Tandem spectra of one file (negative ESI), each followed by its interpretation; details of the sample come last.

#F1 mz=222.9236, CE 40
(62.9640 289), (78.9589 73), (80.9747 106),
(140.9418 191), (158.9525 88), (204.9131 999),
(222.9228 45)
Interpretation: Reads as inorganic or metal-containing ion. RT = 556 s

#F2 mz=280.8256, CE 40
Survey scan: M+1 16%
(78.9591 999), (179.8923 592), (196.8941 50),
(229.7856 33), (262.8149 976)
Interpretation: Reads as inorganic or metal-containing ion. RT = 557 s

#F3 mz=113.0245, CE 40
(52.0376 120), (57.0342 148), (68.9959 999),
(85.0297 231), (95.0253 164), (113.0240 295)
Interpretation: Likely formula C5H6O3 ([M-H]-, ion C5H5O3-). The spectrum may be mixed. RT = 553 s

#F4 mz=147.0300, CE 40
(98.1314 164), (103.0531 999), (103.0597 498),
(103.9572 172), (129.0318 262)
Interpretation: Composition C5H7O5-; not identified further. A better scan would help confirm this. Some main peaks are unassigned, so the spectrum may be mixed. The spectrum may be mixed. RT = 553 s

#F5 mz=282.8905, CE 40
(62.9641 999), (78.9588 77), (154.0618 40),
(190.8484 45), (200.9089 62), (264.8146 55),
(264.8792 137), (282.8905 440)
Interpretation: Reads as inorganic or metal-containing ion. The spectrum may be mixed. RT = 557 s

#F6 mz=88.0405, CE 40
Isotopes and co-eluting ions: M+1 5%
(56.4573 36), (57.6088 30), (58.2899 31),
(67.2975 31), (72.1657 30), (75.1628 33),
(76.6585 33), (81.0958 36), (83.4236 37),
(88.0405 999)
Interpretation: Ion formula probably C3H6NO2-. Possibly formed in the source. RT = 552 s

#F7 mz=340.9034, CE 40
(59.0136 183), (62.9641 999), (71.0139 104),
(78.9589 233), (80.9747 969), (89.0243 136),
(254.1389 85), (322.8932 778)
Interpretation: Reads as inorganic or metal-containing ion. RT = 556 s

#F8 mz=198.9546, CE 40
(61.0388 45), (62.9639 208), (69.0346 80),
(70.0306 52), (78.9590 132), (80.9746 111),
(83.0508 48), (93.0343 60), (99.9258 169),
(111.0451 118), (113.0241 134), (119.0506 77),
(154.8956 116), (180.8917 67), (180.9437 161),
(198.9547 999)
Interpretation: Losses from the precursor: H2O to 180.9437. The spectrum may be mixed. RT = 554 s

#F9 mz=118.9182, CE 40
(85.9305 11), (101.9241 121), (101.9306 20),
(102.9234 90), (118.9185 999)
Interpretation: Reads as inorganic or metal-containing ion. RT = 557 s

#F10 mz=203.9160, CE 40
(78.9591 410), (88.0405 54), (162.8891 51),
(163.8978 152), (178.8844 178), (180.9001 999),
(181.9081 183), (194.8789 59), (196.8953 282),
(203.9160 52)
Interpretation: Reads as inorganic or metal-containing ion. RT = 557 s

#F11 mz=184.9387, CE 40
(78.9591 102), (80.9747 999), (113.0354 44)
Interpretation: Reads as inorganic or metal-containing ion. RT = 556 s

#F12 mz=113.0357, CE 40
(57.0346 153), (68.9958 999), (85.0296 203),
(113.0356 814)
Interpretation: Likely formula C4H6N2O2 ([M-H]-, ion C4H5N2O2-). The spectrum may be mixed. RT = 553 s

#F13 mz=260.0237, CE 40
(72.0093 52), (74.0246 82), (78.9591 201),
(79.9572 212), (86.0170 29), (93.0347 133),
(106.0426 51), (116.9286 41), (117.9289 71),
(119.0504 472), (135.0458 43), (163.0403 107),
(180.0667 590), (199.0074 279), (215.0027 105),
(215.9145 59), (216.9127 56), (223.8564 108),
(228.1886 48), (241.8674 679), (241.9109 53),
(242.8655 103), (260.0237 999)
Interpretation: Composition C9H10NO6S-; not identified further. RT = 554 s.
Fragment ions: 260.0237: C9H10NO6S- precursor | 215.0027: C8H7O5S- | 199.0074: C8H7O4S- | 180.0667: C9H10NO3- | 163.0403: C9H7O3- | 135.0458: C8H7O2- | 119.0504: C8H7O- | 93.0347: C6H5O- | 74.0246: C2H4NO2- | 72.0093: C2H2NO2-

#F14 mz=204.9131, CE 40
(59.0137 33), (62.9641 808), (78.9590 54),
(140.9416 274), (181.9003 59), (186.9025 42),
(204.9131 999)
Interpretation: Reads as inorganic or metal-containing ion. RT = 558 s

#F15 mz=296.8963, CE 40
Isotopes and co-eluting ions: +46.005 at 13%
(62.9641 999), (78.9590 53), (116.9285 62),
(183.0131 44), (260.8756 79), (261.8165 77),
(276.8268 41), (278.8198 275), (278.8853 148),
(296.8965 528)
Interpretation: Reads as inorganic or metal-containing ion. RT = 558 s

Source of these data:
Instrument: Thermo Q Exactive HF-X Orbitrap
Study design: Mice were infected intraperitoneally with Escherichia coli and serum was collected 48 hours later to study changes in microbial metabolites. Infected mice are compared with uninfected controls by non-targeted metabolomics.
Method: negative ion data-dependent MS/MS
Run type: pooled QC
Sample: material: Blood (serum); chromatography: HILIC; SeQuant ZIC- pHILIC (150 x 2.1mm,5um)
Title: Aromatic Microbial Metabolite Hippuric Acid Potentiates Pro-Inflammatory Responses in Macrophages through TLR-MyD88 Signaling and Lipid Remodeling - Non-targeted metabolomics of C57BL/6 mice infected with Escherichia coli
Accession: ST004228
